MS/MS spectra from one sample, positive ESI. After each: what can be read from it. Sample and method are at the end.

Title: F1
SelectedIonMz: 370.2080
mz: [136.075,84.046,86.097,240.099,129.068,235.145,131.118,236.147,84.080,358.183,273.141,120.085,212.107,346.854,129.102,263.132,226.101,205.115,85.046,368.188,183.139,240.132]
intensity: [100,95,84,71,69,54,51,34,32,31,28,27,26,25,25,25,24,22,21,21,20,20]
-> By mass alone: 86.097 C5H12N+, 84.080 C5H10N+. Often a marker: 86.097 (leucine or isoleucine immonium), 84.080 (lysine or pipecolate immonium); isomers are possible. No formula scored well. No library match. Eluted at 84 s.

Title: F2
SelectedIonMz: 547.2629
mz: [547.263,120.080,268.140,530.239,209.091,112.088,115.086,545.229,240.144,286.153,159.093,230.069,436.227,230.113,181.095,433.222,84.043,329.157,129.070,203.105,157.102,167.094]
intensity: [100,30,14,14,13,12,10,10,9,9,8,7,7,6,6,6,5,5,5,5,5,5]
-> Tentative composition C24H35N8O7+. Confidence 0.58. Eluted at 92 s.
Fragment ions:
  547.263 C24H35N8O7+ precursor
  530.239 C24H32N7O7+ (loss of NH3)
  329.157 C12H21N6O5+
  240.144 C9H22NO6+
  230.113 C9H16N3O4+
  230.069 C12H10N2O3+•
  203.105 C9H11N6+
  167.094 C7H11N4O+
  157.102 C12H13+
  129.070 C10H9+
  120.080 C8H10N+
  112.088 C5H10N3+

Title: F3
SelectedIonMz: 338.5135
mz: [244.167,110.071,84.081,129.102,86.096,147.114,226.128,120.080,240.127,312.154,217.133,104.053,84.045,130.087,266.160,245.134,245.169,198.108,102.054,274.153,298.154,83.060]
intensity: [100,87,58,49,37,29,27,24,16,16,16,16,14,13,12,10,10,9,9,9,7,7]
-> By mass alone: 130.087 C6H12NO2+, 110.071 C5H8N3+, 102.054 C4H8NO2+, 86.096 C5H12N+, 84.081 C5H10N+, 84.045 C4H6NO+, 83.060 C4H7N2+. Often a marker: 110.071 (histidine immonium), 86.096 (leucine or isoleucine immonium), 84.081 (lysine or pipecolate immonium); isomers are possible. No formula scored well. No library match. Eluted at 136 s.

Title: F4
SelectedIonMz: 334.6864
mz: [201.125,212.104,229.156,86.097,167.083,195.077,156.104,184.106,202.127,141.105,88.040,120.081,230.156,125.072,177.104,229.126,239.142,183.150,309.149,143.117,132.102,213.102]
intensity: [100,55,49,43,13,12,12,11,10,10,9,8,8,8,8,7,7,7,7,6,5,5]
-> By mass alone: 120.081 C8H10N+, 88.040 C3H6NO2+, 86.097 C5H12N+. Often a marker: 86.097 (leucine or isoleucine immonium); isomers are possible. No formula scored well. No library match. Eluted at 155 s.

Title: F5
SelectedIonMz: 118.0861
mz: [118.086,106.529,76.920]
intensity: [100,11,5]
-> Tentative composition C5H12NO2+. A better scan would help confirm this. Eluted at 539 s.

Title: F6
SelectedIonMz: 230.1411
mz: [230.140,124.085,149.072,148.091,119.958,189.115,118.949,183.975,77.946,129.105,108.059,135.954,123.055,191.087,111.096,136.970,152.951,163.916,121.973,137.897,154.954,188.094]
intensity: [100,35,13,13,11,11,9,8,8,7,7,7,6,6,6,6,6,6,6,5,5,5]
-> Tentative composition C12H16N5+. The call may need more than this one scan. Eluted at 603 s.

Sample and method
Organism: Escherichia coli
MS platform: maXis 4G
Preparation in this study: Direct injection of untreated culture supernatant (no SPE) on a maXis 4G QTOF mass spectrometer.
Sample metadata: setting: American Gut bloom isolates; extract: untreated, no SPE; material: culture supernatant; method: direct injection, maXis 4G
Dataset: AMG Bloom Attack untreated supernatant
